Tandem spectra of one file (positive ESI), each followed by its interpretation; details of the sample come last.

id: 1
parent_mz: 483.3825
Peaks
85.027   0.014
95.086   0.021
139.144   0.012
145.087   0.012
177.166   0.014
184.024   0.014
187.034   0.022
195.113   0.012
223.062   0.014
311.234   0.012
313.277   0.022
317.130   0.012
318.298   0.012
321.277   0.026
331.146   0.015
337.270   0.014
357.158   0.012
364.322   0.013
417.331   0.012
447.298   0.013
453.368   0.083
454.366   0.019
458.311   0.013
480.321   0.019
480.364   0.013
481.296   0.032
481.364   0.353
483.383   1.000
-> The ion is C30H52NaO3+. This scan alone may not settle the call. RT = 598 s

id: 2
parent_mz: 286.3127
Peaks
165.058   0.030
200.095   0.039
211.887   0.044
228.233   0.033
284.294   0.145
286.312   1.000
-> Best ion formula, uncertain: C18H40NO+. This scan alone may not settle the call. RT = 599 s

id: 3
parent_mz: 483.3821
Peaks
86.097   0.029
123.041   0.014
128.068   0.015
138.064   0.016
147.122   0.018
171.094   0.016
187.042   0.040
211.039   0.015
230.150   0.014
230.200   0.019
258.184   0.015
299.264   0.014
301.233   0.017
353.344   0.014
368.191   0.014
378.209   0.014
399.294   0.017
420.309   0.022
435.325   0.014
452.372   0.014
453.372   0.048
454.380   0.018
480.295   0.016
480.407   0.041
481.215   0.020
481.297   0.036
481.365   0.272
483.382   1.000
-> Mass differences fit CH2O to 453.372. Small ions: 86.097 C5H12N+. Candidate ion formulas, none certain: C27H51N2O5+ (score 0.16, explains 61%). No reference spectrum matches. RT = 599 s

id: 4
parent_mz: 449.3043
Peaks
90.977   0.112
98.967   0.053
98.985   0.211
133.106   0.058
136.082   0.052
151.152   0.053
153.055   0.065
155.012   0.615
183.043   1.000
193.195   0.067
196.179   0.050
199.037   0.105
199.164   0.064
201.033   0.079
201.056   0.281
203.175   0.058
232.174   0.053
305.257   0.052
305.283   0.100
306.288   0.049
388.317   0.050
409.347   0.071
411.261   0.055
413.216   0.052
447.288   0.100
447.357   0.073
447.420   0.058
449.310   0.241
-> Best ion formula, uncertain: C23H46O6P+. (p = 0.53). RT = 601 s.
Peaks:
  98.985 H4O4P+
  153.055 C8H9O3+
  183.043 C5H12O5P+
  193.195 C14H25+
  199.037 C5H12O6P+
  305.283 C21H37O+
  449.310 precursor
Chance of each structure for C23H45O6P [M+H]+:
  0.12 CCCCCCCCC=CCCCCCCCC1OCC(COP(=O)(OC)OC)O1
  0.03 CC1CCC(C(C)C)C(OP(=O)(OC2CC(C)CCC2C(C)C)C(O)C(O)CO)C1
  0.85 other

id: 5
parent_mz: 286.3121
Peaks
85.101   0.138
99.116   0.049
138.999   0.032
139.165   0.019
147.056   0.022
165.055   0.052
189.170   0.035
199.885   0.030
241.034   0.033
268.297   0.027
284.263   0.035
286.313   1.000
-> Best ion formula, uncertain: C18H40NO+. RT = 601 s

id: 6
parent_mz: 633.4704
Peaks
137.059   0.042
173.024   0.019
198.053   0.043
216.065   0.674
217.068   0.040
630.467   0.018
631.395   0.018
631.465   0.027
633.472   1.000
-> Best ion formula, uncertain: C36H66NaO7+. Another ion of the same compound would help confirm this. (p = 0.76). RT = 601 s.
Peaks:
  137.059 C6H10NaO2+
  633.472 precursor

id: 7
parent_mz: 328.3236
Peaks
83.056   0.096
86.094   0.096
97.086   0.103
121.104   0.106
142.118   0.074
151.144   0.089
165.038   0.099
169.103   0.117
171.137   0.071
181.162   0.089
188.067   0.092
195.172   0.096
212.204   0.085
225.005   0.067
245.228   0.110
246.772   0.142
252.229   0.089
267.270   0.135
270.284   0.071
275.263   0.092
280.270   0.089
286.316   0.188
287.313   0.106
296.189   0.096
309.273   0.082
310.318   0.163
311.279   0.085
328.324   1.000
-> Best ion formula, uncertain: C20H42NO2+. This scan alone may not settle the call. RT = 601 s

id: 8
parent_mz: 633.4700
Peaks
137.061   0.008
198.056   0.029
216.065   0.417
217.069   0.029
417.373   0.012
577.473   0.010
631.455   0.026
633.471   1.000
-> Best ion formula, uncertain: C36H66NaO7+. Another ion of the same compound would help confirm this. (p = 0.76). RT = 602 s

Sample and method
Species: Mus musculus
Instrument: maXis
Antibiotics: none
Health: CD8KO
Genotype: Cd8a knockout
Extract: ethanol-water (9:1)
Strain: C57Bl/6
Material: feces
Time: 11 months
Method: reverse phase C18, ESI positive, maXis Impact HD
Treatment: normal chow diet
Data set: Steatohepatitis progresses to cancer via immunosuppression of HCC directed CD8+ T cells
